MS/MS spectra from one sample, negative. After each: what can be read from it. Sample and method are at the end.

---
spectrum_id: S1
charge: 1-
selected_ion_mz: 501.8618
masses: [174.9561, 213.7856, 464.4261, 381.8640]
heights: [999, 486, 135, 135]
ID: Reads as inorganic or metal-containing ion. Confidence 0.65. Observed at 333 s. Energy setting: 25.

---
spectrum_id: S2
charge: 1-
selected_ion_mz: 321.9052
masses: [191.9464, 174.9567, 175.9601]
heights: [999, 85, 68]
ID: Reads as inorganic or metal-containing ion. Confidence 0.80. Observed at 333 s. Energy setting: 25.

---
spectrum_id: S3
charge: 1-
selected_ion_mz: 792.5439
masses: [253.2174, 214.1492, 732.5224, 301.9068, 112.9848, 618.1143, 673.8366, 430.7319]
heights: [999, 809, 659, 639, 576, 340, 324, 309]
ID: Tentative composition C41H79NO11P-. This scan alone may not settle the call. Confidence 0.69. Observed at 336 s. Energy setting: 25.
Fragment ions: 732.5224 = C39H75NO9P- (loss of C2H4O2); 253.2174 = C16H29O2-

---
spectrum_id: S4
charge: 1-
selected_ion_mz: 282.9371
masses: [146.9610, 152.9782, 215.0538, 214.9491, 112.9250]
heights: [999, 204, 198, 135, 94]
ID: Reads as inorganic or metal-containing ion. Confidence 0.65. Observed at 338 s. Energy setting: 25.

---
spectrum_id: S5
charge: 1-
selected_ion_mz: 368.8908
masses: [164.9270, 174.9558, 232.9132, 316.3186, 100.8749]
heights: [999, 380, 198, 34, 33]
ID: Reads as inorganic or metal-containing ion. Confidence 0.80. Observed at 334 s. Energy setting: 25.

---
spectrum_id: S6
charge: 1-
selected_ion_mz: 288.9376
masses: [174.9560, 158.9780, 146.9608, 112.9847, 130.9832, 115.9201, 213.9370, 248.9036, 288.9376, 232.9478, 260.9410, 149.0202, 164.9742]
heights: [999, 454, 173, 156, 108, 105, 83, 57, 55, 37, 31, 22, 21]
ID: Reads as inorganic or metal-containing ion. Confidence 0.80. Observed at 336 s. Energy setting: 25.

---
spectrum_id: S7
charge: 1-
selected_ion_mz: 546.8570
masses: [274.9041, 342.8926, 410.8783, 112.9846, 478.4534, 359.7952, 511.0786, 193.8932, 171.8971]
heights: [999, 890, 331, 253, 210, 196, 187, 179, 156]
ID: Reads as inorganic or metal-containing ion. Confidence 0.80. Observed at 338 s. Energy setting: 25.

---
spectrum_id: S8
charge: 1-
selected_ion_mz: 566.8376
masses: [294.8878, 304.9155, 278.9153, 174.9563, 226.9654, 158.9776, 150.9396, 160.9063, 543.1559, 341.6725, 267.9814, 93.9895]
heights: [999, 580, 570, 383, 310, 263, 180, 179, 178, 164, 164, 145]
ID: Reads as inorganic or metal-containing ion. Confidence 0.80. Observed at 336 s. Energy setting: 25.

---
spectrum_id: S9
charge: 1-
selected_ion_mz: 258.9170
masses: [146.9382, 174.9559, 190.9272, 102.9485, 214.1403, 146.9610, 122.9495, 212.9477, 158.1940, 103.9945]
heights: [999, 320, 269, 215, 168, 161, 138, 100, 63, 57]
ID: Reads as inorganic or metal-containing ion. Confidence 0.80. Observed at 332 s. Energy setting: 25.

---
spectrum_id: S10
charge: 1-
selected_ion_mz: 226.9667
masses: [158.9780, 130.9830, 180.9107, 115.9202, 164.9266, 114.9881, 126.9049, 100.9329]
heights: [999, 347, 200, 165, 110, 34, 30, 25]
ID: Reads as inorganic or metal-containing ion. Confidence 0.80. Observed at 332 s. Energy setting: 25.

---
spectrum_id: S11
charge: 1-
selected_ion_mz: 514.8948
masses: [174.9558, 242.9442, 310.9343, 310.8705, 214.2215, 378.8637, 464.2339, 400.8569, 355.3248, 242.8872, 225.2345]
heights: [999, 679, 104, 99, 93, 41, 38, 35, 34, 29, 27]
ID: Reads as inorganic or metal-containing ion. Confidence 0.80. Observed at 333 s. Energy setting: 25.

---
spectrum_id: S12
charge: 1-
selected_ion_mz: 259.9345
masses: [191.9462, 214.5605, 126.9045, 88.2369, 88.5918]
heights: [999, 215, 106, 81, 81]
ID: Reads as inorganic or metal-containing ion. This scan alone may not settle the call. Confidence 0.78. Observed at 334 s. Energy setting: 25.

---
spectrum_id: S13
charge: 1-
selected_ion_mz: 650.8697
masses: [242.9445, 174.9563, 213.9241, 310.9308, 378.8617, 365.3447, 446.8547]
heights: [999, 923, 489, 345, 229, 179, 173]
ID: Reads as inorganic or metal-containing ion. This scan alone may not settle the call. Confidence 0.78. Observed at 335 s. Energy setting: 25.

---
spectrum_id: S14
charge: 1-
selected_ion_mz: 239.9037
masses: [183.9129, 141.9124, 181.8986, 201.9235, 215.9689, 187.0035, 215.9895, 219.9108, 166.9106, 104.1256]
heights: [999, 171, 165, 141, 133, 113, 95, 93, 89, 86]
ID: Reads as inorganic or metal-containing ion. Confidence 0.80. Observed at 333 s. Energy setting: 25.

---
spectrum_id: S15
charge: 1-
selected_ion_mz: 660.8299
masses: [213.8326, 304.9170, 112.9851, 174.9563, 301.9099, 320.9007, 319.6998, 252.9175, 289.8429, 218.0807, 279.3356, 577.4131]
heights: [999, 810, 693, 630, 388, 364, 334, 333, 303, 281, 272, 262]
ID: Reads as inorganic or metal-containing ion. Confidence 0.65. Observed at 335 s. Energy setting: 25.

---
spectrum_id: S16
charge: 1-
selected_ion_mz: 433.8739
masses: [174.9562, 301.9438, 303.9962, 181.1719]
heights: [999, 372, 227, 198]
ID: Reads as inorganic or metal-containing ion. Confidence 0.65. Observed at 337 s. Energy setting: 25.

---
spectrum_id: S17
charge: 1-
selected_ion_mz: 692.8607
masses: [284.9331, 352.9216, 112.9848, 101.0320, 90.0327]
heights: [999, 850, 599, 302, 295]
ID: Reads as inorganic or metal-containing ion. Confidence 0.65. Observed at 337 s. Energy setting: 25.

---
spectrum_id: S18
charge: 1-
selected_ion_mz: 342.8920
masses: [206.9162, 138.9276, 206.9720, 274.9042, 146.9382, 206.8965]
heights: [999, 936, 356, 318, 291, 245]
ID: Reads as inorganic or metal-containing ion. Confidence 0.80. Observed at 338 s. Energy setting: 25.

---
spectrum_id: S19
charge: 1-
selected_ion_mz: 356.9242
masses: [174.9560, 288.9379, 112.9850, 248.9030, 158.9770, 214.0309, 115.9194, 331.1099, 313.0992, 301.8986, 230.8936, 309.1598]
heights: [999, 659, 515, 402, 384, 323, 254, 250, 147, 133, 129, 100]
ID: Reads as inorganic or metal-containing ion. Confidence 0.80. Observed at 337 s. Energy setting: 25.

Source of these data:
Organism or sample type: Homo sapiens
MS platform: ABI Sciex 6600 TripleTOF
Study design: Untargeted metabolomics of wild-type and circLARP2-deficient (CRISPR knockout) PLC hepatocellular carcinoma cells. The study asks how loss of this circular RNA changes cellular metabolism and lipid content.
This injection: material: Cultured cells; strain: PLC/PRF/5 (PLC) hepatocellular carcinoma cell line; genotype: wild type; chromatography: HILIC; ACQUITY UPLC BEH Amide (100 x 2.1mm,1.7um)
Data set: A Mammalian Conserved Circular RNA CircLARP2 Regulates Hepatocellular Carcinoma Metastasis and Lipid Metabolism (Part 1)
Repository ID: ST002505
